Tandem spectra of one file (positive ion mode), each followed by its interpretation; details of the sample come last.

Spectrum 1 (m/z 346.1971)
247.1328 : 1053 <C13H17N3O2+•>
233.1145 : 1671 <C9H17N2O5+ (loss of C6H11NO)>
215.1040 : 1938 <C9H15N2O4+ (loss of C6H13NO2)>
212.0938 : 1088
201.1240 : 4873 <C9H17N2O3+ (loss of C6H11NO3)>
187.1072 : 4213 <C8H15N2O3+ (loss of C7H13NO3)>
183.1106 : 1304
156.1020 : 1350 <C8H14NO2+ (loss of C7H14N2O4)>
141.1029 : 1280 <C7H13N2O+>
132.1012 : 1158 <C6H14NO2+>
120.0797 : 1199
110.0710 : 1467 <C5H8N3+>
88.0411 : 1100
86.0965 : 9999 <C5H12N+>
Assignment: Tentatively Leu-Asp-Val, CC(C)CC(N)C(=O)NC(CC(=O)O)C(=O)NC(C(=O)O)C(C)C or a related isomer (C15H27N3O6, [M+H]+). Confidence 0.50. tR 2.4 min.

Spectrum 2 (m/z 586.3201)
416.2138 : 3527 <C17H30N5O7+ (loss of C8H14N2O2)>
341.1812 : 3696 <C14H29O9+>
270.1436 : 4130
242.1496 : 2822 <C11H20N3O3+>
229.1555 : 5331 <C11H21N2O3+>
189.0880 : 2710
171.0765 : 9999 <C7H11N2O3+>
143.1169 : 3176
143.0821 : 5043 <C6H11N2O2+>
129.1037 : 4499
127.0865 : 2413 <C6H11N2O+>
110.0721 : 2534 <C5H8N3+>
86.0959 : 2654 <C5H12N+>
86.0599 : 3977 <C4H8NO+>
Assignment: C25H44N7O9+; most likely C25H43N7O9 as [M+H]+. No structure assigned. Confidence 0.77. tR 2.4 min.

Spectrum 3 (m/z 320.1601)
263.1412 : 3435
188.0723 : 4038
170.0644 : 907
166.0882 : 938
159.0897 : 1511
155.0817 : 2031 <C7H11N2O2+ (loss of C9H11NO2)>
146.0580 : 1999
144.0811 : 1062 <C10H10N+ (loss of C6H12N2O4)>
132.0826 : 1450
129.1005 : 1698
127.0870 : 9999 <C6H11N2O+ (loss of C10H11NO3)>
120.0802 : 3132 <C8H10N+>
116.0715 : 945 <C5H10NO2+>
84.0801 : 1171 <C5H10N+>
Assignment: C16H22N3O4+; most likely C16H21N3O4 as [M+H]+. No structure assigned. This scan alone may not settle the call. Confidence 0.90. tR 2.4 min.
Possible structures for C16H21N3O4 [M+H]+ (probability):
Gly-Phe-Pro, NCC(=O)NC(Cc1ccccc1)C(=O)N1CCCC1C(=O)O 0.09
Gly-Pro-Phe, NCC(=O)N1CCCC1C(=O)NC(Cc1ccccc1)C(=O)O 0.04
none of these 0.87

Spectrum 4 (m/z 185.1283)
183.0902 : 832
159.9665 : 867
131.9704 : 832
118.9448 : 1611
114.0890 : 1837
113.1215 : 1022
112.1149 : 1334
97.9700 : 1127
97.0460 : 867
95.0215 : 970
86.0967 : 9999 <C5H12N+ (loss of C4H5NO2)>
85.9653 : 815
85.0379 : 1178
83.0354 : 832
Assignment: Ion formula probably C9H17N2O2+. Confidence 0.56. tR 2.5 min.

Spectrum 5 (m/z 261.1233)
261.1261 : 1098 <precursor>
215.1187 : 632 <C13H15N2O+ (loss of CH2O2)>
187.1229 : 1756 <C12H15N2+ (loss of C2H2O3)>
170.0968 : 668 <C12H12N+ (loss of C2H5NO3)>
170.0688 : 1830 <C7H10N2O3+•>
160.1109 : 686
148.0775 : 436
120.0809 : 9999 <C8H10N+ (loss of C6H7NO3)>
103.0536 : 771 <C8H7+ (loss of C6H10N2O3)>
91.0545 : 566 <C7H7+ (loss of C7H10N2O3)>
86.0605 : 2108 <C4H8NO+ (loss of C10H9NO2)>
Assignment: Tentatively cyclo(Phe-4-Hyp), O=C1C(Cc2ccccc2)N=C(O)C2CC(O)CN12 (C14H16N2O3, [M+H]+). Class: Carboxylic acids and derivatives. Confidence 0.54. tR 2.5 min.
Possible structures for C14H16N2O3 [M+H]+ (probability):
cyclo(Phe-4-Hyp), O=C1C(Cc2ccccc2)N=C(O)C2CC(O)CN12 0.54
cyclo(-L-Phe-D-6-Hyp), O=C1C(Cc2ccccc2)N=C(O)C2(O)CCCN12 0.12
3S-hydroxylcyclo(S-Pro-S-Phe), O=C1NC(Cc2ccccc2)C(=O)N2C(O)CCC12 0.07
O=C1NC(Cc2ccccc2)C(=O)N2CCC(O)C12 0.04
none of these 0.23

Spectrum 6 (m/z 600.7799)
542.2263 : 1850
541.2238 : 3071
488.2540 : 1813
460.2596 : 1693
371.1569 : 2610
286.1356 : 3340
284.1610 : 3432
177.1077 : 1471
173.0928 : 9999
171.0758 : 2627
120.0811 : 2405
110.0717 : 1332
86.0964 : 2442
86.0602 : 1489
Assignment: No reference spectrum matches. No confident formula. Small ions: 173.0928 C7H13N2O3+, 120.0811 C8H10N+, 110.0717 C5H8N3+, 86.0964 C5H12N+, 86.0602 C4H8NO+. Often a marker: 120.0811 (phenylalanine immonium), 86.0964 (leucine or isoleucine immonium); isomers are possible. tR 2.5 min.

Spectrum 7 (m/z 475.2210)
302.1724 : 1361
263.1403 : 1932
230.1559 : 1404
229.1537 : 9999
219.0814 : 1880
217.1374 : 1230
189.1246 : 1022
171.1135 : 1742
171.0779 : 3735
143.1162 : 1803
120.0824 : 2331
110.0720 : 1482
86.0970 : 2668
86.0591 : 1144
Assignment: Ion formula probably C20H35N4O7S+. This scan alone may not settle the call. tR 2.5 min.

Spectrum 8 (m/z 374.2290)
317.0779 : 1407
315.1608 : 1055
245.1122 : 992
243.1321 : 3957
231.1291 : 1457
215.1373 : 1118
197.1288 : 2712 <C10H17N2O2+ (loss of C7H15NO4)>
132.1019 : 1105 <C6H14NO2+>
120.0776 : 1507 <C3H10N3O2+>
106.0442 : 904
102.0545 : 917 <C4H8NO2+>
98.0951 : 1671
86.0967 : 9999 <C5H12N+>
84.0460 : 1168
Assignment: C17H32N3O6+; most likely C17H31N3O6 as [M+H]+. No structure assigned. Confidence 0.72. tR 2.5 min.
Possible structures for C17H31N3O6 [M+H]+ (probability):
Leu-Glu-Ile, CCC(C)C(NC(=O)C(CCC(=O)O)NC(=O)C(N)CC(C)C)C(=O)O 0.15
Ile-Glu-Ile, CCC(C)C(N)C(=O)NC(CCC(=O)O)C(=O)NC(C(=O)O)C(C)CC 0.13
Leu-Glu-Leu, CC(C)CC(N)C(=O)NC(CCC(=O)O)C(=O)NC(CC(C)C)C(=O)O 0.10
Ile-Glu-Leu, CCC(C)C(N)C(=O)NC(CCC(=O)O)C(=O)NC(CC(C)C)C(=O)O 0.06
none of these 0.56

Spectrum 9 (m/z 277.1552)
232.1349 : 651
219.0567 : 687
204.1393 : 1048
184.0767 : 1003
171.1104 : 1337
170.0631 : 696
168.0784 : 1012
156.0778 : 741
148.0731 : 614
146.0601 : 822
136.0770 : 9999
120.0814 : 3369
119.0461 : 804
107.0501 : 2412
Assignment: C15H21N2O3+; most likely C15H20N2O3 as [M+H]+. No structure assigned. tR 2.6 min.

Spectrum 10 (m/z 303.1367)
257.1303 : 967
191.0580 : 654
190.0531 : 9999 <C7H12NO3S+ (loss of C6H11NO)>
172.0428 : 3230 <C7H10NO2S+ (loss of C6H13NO2)>
154.1235 : 2673 <C9H16NO+ (loss of C4H7NO3S)>
148.0599 : 932 <C5H10NO4+ (loss of C8H13NS)>
144.1224 : 810
144.0474 : 668 <C6H10NOS+ (loss of C7H13NO3)>
143.1169 : 2851
126.1265 : 1251
116.0534 : 768 <C5H10NS+ (loss of C8H13NO4)>
102.0544 : 1102 <C4H8NO2+>
86.0963 : 5341 <C5H12N+>
84.0449 : 2739 <C4H6NO+>
Assignment: Ion formula probably C13H23N2O4S+. This scan alone may not settle the call. Confidence 0.74. tR 2.6 min.

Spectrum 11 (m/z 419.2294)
320.1595 : 1771
286.1464 : 3569 <C20H18N2+•>
274.1222 : 1784 <C19H16NO+ (loss of C2H15N3O4)>
263.1394 : 9999 <C14H19N2O3+ (loss of C7H12N2O2)>
258.1554 : 1732
159.0931 : 1312
157.0977 : 1312 <C7H13N2O2+>
155.0820 : 4619 <C7H11N2O2+>
143.1183 : 1417 <C7H15N2O+>
127.0871 : 8212 <C6H11N2O+>
125.0376 : 1417
112.0849 : 1378
86.0969 : 4343 <C5H12N+>
84.0820 : 1286
Assignment: Ion formula probably C21H31N4O5+. Confidence 0.73. tR 2.6 min.

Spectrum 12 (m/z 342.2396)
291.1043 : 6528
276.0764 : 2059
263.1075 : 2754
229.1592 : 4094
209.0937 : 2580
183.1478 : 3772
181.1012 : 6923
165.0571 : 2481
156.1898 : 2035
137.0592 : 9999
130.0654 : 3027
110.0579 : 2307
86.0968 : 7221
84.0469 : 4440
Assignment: Composition C17H32N3O4+; not identified further. This scan alone may not settle the call. tR 2.6 min.

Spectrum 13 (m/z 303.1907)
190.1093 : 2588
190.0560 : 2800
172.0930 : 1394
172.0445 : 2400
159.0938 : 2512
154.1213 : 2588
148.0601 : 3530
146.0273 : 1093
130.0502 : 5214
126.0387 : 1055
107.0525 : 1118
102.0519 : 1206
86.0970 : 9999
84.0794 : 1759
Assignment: Ion formula probably C14H27N2O5+. tR 2.6 min.

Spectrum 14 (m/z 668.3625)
540.1870 : 1835
440.2490 : 2529 <C19H38NO10+>
422.1849 : 2978
337.1891 : 2229 <C18H27NO5+•>
326.1680 : 1929 <C10H24N5O7+>
280.1717 : 1816
229.1548 : 9999 <C11H21N2O3+>
223.0710 : 2003 <C10H11N2O4+>
212.1045 : 4699 <C11H16O4+•>
189.0853 : 2079
173.0926 : 1966 <C7H13N2O3+>
171.0756 : 4382 <C5H9N5O2+•>
120.0810 : 2378 <C8H10N+>
86.0973 : 2510 <C5H12N+>
Assignment: C30H50N7O10+; most likely C30H49N7O10 as [M+H]+. No structure assigned. Class: Peptidomimetics. This scan alone may not settle the call. Confidence 0.84. tR 2.6 min.

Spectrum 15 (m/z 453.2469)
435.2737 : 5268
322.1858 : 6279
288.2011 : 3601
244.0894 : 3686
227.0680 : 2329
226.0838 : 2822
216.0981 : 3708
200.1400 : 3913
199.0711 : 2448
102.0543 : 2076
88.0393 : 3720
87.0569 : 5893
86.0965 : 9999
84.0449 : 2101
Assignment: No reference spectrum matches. No confident formula. Small ions: 88.0393 C3H6NO2+, 86.0965 C5H12N+, 84.0449 C4H6NO+. Often a marker: 86.0965 (leucine or isoleucine immonium), 84.0449 (glutamate or glutamine fragment); isomers are possible. tR 2.6 min.

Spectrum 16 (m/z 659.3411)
659.3414 : 2756 <precursor>
491.2503 : 1042 <C24H35N4O7+ (loss of C8H12N2O2)>
345.1833 : 1673
344.1809 : 9999 <C13H24N6O5+•>
245.1250 : 1193 <C9H17N4O4+>
229.1185 : 2976 <C10H17N2O4+>
228.1049 : 1252
227.1017 : 5571 <C8H13N5O3+•>
199.1078 : 4289 <C9H15N2O3+>
169.0987 : 5219
141.1021 : 1503 <C7H13N2O+>
127.0941 : 1062
120.0823 : 2104
86.0966 : 1283 <C5H12N+>
Assignment: Ion formula probably C32H47N6O9+. Confidence 0.68. tR 2.7 min.
Possible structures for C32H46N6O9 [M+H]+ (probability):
CC(NC(=O)C1CCCN1)C(=O)NC(Cc1ccccc1)C(=O)N1CCCC1C(=O)NC(CCCCNC(=O)CCC(=O)O)C(=O)O (in silico) 0.12
none of these 0.88

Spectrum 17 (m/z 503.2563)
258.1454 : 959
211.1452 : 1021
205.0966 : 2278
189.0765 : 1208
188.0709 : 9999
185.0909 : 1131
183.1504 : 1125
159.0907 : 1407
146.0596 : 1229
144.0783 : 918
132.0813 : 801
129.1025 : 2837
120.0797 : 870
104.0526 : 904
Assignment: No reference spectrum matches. No confident formula. Small ions: 132.0813 C9H10N+, 129.1025 C6H13N2O+. tR 2.7 min.

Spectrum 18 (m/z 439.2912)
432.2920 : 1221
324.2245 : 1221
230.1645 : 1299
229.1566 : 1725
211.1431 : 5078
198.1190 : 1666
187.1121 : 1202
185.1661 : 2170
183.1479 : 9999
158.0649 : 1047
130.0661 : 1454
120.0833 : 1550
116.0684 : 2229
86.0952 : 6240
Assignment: Composition C22H39N4O5+; not identified further. This scan alone may not settle the call. tR 2.7 min.

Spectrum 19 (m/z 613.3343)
326.1715 : 2104 <C15H24N3O5+>
318.1823 : 1139 <C17H24N3O3+>
247.1431 : 3916 <C12H17N5O+•>
245.1326 : 1737 <C19H17+>
229.1182 : 1139 <C10H17N2O4+>
227.1060 : 4807 <C13H13N3O+•>
220.1551 : 1360
219.1485 : 9999 <C11H17N5+•>
217.1344 : 7856 <C13H17N2O+>
169.0968 : 2197 <C8H13N2O2+>
129.1035 : 2417
121.0852 : 2031
120.0823 : 8383
86.0962 : 1590 <C5H12N+>
Assignment: Ion formula probably C31H45N6O7+. Another ion of the same compound would help confirm this. Confidence 0.57. tR 2.7 min.

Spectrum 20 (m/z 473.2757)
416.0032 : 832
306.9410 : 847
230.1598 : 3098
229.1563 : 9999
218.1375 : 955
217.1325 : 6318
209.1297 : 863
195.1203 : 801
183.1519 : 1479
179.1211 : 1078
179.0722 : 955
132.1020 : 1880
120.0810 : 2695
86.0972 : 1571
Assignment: Ion formula probably C25H37N4O5+. tR 2.8 min.

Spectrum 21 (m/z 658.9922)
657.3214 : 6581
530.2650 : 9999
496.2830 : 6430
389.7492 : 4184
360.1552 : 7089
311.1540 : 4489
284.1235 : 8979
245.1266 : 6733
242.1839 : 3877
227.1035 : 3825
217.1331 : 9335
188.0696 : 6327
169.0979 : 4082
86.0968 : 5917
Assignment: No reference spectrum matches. No confident formula. Small ions: 169.0979 C8H13N2O2+, 86.0968 C5H12N+. Often a marker: 86.0968 (leucine or isoleucine immonium); isomers are possible. tR 2.9 min.

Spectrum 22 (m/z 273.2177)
233.1804 : 1105
208.0763 : 1395
206.9284 : 2368
190.0318 : 1210
165.0690 : 1079
160.1280 : 3288
154.0880 : 1184
146.0588 : 2184
119.0866 : 1053 <C9H11+ (loss of C5H18N2O3)>
118.0864 : 3684 <C5H12NO2+ (loss of C9H17NO)>
109.0623 : 1448
105.0297 : 1158 <C2H5N2O3+ (loss of C12H24)>
86.0967 : 9999 <C5H12N+ (loss of C9H17NO3)>
84.0444 : 1079 <C4H6NO+ (loss of C10H23NO2)>
Assignment: Ion formula probably C14H29N2O3+. Class: Carboxylic acids and derivatives. Confidence 0.56. tR 3.0 min.

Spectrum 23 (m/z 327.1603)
321.1243 : 1128
260.8669 : 1193
258.0841 : 1474
236.1315 : 1193
234.8484 : 1150
233.0989 : 1496
163.0749 : 2300 <C10H11O2+ (loss of C10H12O2)>
151.0770 : 1106
147.0815 : 1432 <C10H11O+ (loss of C10H12O3)>
137.0601 : 9999 <C8H9O2+ (loss of C12H14O2)>
135.0802 : 1583 <C9H11O+ (loss of C11H12O3)>
133.0715 : 2320
128.0625 : 1800 <C10H8+•>
107.0569 : 1649
Assignment: Ion formula probably C20H23O4+. Confidence 0.84. tR 3.1 min.
Possible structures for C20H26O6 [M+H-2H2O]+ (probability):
Secoisolariciresinol, COc1cc(CC(CO)C(CO)Cc2ccc(O)c(OC)c2)ccc1O 0.30
none of these 0.70

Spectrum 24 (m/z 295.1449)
269.1774 : 606
235.1676 : 560
230.9848 : 571
222.1301 : 1588
215.1400 : 549
187.8619 : 811
184.9813 : 526
151.0473 : 663
134.9650 : 526
131.0699 : 811
121.0852 : 1577
120.0805 : 9999 <C8H10N+ (loss of C10H9NO2)>
113.0349 : 2033 <C4H5N2O2+ (loss of C14H14)>
102.0927 : 640
Assignment: C18H19N2O2+; most likely C18H18N2O2 as [M+H]+. No structure assigned. This scan alone may not settle the call. Confidence 0.73. tR 3.5 min.

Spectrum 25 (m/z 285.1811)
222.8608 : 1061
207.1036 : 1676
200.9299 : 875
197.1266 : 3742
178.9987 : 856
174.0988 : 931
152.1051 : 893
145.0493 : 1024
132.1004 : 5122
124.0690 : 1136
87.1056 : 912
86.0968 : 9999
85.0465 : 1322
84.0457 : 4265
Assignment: Ion formula probably C14H25N2O4+. tR 3.5 min.

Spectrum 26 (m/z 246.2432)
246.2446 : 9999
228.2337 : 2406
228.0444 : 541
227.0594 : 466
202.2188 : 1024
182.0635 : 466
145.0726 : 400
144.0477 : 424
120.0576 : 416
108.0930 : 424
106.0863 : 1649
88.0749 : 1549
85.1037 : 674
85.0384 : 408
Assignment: C14H32NO2+; most likely C14H31NO2 as [M+H]+. No structure assigned. tR 3.6 min.

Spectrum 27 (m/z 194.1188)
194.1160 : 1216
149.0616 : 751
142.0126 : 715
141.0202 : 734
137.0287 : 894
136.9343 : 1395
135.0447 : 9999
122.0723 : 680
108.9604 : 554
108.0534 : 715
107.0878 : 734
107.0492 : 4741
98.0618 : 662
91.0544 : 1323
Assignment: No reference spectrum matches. No confident formula. Precursor loses C3H9N to 135.0447. Small ions: 107.0492 C7H7O+, 91.0544 C7H7+. tR 4.0 min.

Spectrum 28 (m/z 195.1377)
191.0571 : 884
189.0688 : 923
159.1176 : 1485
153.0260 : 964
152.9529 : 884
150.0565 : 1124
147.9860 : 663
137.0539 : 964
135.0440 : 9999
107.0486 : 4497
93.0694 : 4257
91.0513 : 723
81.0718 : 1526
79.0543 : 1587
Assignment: Ion formula probably C12H19O2+. tR 4.1 min.

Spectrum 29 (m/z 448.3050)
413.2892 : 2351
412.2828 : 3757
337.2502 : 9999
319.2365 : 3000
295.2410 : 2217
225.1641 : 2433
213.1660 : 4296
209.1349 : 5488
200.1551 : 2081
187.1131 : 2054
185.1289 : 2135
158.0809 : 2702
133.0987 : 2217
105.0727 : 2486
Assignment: Ion formula probably C26H42NO5+. tR 4.2 min.

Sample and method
Species: Gardnerella vaginalis
MS platform: maXis
Study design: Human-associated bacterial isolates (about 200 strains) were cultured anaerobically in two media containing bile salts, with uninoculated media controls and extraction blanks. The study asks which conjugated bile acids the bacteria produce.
Strain: Gardnerella vaginalis JCP8522
Extract: methanol
Medium: fecal culture medium with bile salts
Material: bacterial culture
Time: 72 h anaerobic incubation
Method: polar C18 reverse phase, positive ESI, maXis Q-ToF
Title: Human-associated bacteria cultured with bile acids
